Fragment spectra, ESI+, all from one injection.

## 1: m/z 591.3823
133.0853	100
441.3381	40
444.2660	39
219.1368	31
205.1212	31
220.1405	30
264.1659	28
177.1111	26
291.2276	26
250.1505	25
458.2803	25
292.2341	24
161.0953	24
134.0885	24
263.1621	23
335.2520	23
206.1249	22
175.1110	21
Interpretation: Low-mass fragments fit 133.0853 C6H13O3+. Commonly read as 133.0853 (polyethylene glycol unit), though other structures fit. Retention 17.6 min.

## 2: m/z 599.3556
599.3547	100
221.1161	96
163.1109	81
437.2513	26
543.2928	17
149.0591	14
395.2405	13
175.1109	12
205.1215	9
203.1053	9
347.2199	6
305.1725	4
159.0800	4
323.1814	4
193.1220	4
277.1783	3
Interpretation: Neutral losses: C4H8 to 543.2928. Tentative formulas, best first: C35H51O8+ (score 0.79, explains 91%). If right, neutral C35H50O8, [M+H]+. Under C35H51O8+: main product ions: 543.2928 C31H43O8+, 437.2513 C24H37O7+, 221.1161 C13H17O3+, 163.1109 C11H15O+. Retention 17.6 min.

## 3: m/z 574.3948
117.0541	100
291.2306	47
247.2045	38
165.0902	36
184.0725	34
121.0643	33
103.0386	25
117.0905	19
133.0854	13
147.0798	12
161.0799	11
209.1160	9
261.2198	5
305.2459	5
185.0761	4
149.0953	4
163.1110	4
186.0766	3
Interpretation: Low-mass fragments fit 133.0854 C6H13O3+, 121.0643 C8H9O+, 117.0905 C6H13O2+, 117.0541 C5H9O3+, 103.0386 C4H7O3+. Tentative formulas, best first: C30H56NO9+ (score 0.08, explains 95%). Retention 17.7 min.

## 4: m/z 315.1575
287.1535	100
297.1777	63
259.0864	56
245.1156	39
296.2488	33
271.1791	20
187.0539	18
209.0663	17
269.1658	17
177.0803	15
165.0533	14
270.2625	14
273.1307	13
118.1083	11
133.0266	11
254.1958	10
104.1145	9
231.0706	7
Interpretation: Best ion formula, uncertain: C19H23O4+. This scan alone may not settle the call. Retention 17.7 min.

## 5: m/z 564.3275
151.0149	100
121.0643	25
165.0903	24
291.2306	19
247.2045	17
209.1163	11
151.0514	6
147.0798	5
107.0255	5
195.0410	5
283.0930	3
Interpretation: Low-mass fragments fit 121.0643 C8H9O+. Tentative formulas, best first: C27H51NO9P+ (score 0.79, explains 98%). If right, neutral C27H50NO9P, [M+H]+. Retention 17.8 min.

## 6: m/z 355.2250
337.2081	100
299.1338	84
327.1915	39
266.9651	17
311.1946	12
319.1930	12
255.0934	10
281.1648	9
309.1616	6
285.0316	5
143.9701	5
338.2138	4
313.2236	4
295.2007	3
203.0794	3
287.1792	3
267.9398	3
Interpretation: Best ion formula, uncertain: C23H31O3+. This scan alone may not settle the call. Some main peaks are unassigned, so the spectrum may be mixed. Retention 17.9 min.

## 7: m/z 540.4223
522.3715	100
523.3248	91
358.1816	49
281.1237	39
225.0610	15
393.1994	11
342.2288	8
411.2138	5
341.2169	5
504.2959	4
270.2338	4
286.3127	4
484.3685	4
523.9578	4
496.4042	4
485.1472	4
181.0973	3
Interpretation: Composition C31H58NO6+; not identified further. This scan alone may not settle the call. Some main peaks are unassigned, so the spectrum may be mixed. Retention 18.0 min.

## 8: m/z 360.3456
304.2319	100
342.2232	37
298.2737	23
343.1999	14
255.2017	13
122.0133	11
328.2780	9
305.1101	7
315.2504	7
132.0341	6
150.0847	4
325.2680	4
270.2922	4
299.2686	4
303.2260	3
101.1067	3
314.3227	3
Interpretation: Best ion formula, uncertain: C21H46NO3+. Some main peaks are unassigned, so the spectrum may be mixed. Retention 18.5 min.

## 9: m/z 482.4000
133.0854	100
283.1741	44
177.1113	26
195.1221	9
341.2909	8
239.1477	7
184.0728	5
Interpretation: Best ion formula, uncertain: C25H56NO7+. This scan alone may not settle the call. Estimated probability 0.73. Retention 18.6 min.
Candidates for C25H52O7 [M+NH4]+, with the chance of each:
CCCCCCCCCCCCCOCCOCCOCCOCCOCCOCCO (0.15)
CCCCCCCCCCCC(C)OCCOCCOCCOCCOCCOCCO (in silico) (0.05)
none of these (0.80)

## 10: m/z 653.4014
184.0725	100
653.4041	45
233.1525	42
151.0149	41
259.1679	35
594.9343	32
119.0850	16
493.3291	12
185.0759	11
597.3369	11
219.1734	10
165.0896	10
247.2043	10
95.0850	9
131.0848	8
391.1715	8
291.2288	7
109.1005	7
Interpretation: Low-mass fragments fit 131.0848 C10H11+, 119.0850 C9H11+, 109.1005 C8H13+, 95.0850 C7H11+. Retention 18.6 min.

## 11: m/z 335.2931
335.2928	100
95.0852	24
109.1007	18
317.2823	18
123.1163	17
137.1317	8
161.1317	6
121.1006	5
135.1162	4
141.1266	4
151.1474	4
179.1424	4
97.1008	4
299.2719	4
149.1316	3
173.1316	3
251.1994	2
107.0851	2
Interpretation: Neutral losses: H2O to 317.2823, 2 H2O to 299.2719. Fragment formulas: 109.1007 C8H13+, 95.0852 C7H11+. C22H39O2+; most likely C22H38O2 as [M+H]+. No structure assigned. Class: Fatty Acyls. Estimated probability 0.85. Retention 18.8 min.

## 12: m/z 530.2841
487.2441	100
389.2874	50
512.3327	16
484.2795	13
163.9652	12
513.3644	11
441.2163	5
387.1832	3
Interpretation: Neutral losses: CH2O2 to 484.2795. Composition C24H46NNaO8P+; not identified further. This scan alone may not settle the call. Retention 18.8 min.

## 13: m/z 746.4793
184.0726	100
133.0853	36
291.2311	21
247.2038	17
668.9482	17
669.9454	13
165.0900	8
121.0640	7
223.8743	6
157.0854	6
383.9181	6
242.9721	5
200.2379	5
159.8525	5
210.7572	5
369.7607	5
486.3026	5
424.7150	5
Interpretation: Low-mass fragments fit 157.0854 C8H13O3+, 133.0853 C6H13O3+. Commonly read as 133.0853 (polyethylene glycol unit), though other structures fit. Tentative formulas, best first: C42H68NO10+ (score 0.42, explains 53%). Retention 18.8 min.

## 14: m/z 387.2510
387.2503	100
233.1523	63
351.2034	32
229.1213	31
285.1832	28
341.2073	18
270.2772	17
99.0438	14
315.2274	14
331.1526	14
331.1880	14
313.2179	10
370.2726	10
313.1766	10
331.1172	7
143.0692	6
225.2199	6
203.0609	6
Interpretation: Neutral losses: C4H8 to 331.1880. Best ion formula, uncertain: C24H35O4+. Estimated probability 0.75. Retention 18.8 min.

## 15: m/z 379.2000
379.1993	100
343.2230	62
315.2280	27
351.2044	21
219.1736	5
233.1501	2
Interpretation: Neutral losses: CO to 351.2044, HCl to 343.2230. Best ion formula, uncertain: C20H33ClNaO3+. Estimated probability 0.57. Retention 19.0 min.

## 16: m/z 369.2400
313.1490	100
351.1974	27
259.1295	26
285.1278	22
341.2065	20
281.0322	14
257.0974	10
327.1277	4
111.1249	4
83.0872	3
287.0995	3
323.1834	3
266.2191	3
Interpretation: Composition C24H33O3+; not identified further. This scan alone may not settle the call. Some main peaks are unassigned, so the spectrum may be mixed. Retention 19.0 min.

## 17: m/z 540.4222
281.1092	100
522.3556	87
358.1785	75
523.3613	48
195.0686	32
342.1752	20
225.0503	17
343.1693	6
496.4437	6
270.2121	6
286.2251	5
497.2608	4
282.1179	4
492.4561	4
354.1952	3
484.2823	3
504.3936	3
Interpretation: Best ion formula, uncertain: C31H58NO6+. This scan alone may not settle the call. Some main peaks are unassigned, so the spectrum may be mixed. Retention 19.0 min.

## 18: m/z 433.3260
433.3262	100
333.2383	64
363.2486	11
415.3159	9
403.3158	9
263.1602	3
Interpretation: Neutral losses: H2O to 415.3159, CH2O to 403.3158. Tentative formulas, best first: C22H45N2O6+ (score 0.53, explains 92%); C25H46NaO4+ (score 0.27, explains 100%). If right, neutral C22H44N2O6, [M+H]+. Under C22H45N2O6+: fragment formulas: 415.3159 C22H43N2O5+, 403.3158 C21H43N2O5+, 363.2486 C17H35N2O6+, 333.2383 C16H33N2O5+, 263.1602 C11H23N2O5+. Retention 19.0 min.

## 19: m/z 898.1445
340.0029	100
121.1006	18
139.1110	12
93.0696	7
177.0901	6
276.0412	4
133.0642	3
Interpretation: Low-mass fragments fit 139.1110 C9H15O+, 121.1006 C9H13+, 93.0696 C7H9+. Retention 19.1 min.

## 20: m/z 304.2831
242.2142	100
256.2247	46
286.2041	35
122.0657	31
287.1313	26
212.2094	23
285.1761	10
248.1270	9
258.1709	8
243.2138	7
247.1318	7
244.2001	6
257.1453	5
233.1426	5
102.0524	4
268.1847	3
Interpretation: Best ion formula, uncertain: C17H38NO3+. Some main peaks are unassigned, so the spectrum may be mixed. Retention 19.1 min.

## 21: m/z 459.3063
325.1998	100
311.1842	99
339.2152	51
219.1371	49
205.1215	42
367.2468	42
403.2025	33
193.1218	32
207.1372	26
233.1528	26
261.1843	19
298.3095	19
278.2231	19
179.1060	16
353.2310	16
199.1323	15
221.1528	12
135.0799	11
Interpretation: Tentative formulas, best first: C28H43O5+ (score 0.56, explains 91%). Under C28H43O5+: fragments: 367.2468 C21H35O5+, 339.2152 C19H31O5+, 325.1998 C18H29O5+, 311.1842 C17H27O5+, 219.1371 C14H19O2+, 205.1215 C13H17O2+. Retention 19.1 min.

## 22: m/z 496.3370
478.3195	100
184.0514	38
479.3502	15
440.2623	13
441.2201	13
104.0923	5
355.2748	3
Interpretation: Composition C24H51NO7P+; not identified further. This scan alone may not settle the call. Retention 19.2 min.

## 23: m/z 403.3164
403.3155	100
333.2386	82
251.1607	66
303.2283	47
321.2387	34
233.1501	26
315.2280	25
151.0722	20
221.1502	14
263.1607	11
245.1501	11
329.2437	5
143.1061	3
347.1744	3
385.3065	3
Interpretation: Unknown. Retention 19.2 min.

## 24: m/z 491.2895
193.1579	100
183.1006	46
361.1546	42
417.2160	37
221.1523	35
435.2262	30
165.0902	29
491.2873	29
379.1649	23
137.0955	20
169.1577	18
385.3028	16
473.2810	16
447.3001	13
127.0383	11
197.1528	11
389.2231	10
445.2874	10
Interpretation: Neutral losses: H2O to 473.2810, CO2 to 447.3001, C4H8 to 435.2262. Low-mass fragments fit 137.0955 C9H13O+. Retention 19.3 min.

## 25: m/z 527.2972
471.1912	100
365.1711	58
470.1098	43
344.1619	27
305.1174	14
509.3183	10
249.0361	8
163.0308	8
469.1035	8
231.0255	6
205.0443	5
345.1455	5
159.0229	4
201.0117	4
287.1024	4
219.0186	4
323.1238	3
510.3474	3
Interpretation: Best ion formula, uncertain: C31H43O7+. This scan alone may not settle the call. Some main peaks are unassigned, so the spectrum may be mixed. Retention 19.3 min.

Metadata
Species: Homo sapiens
Mass spectrometer: LTQ Orbitrap Velos
Preparation in this study: Lipids extracted from infected cells; LC-MS on LTQ Orbitrap Velos in positive ionization mode.
Study design: Lipidomics of human 2B4 cells mock-infected or infected with icSARS-CoV or the icSARS-CoV delta ORF6 mutant at MOI 5. Cells were harvested over a time course from 0 to 72 h post-infection, with replicates per group.
Sample: material: cells; strain: 2B4; treatment: icSARS-CoV infection; dose: MOI 5; method: lipidomics, positive ionization, LTQ Orbitrap Velos; time: 0 h post-infection
Dataset: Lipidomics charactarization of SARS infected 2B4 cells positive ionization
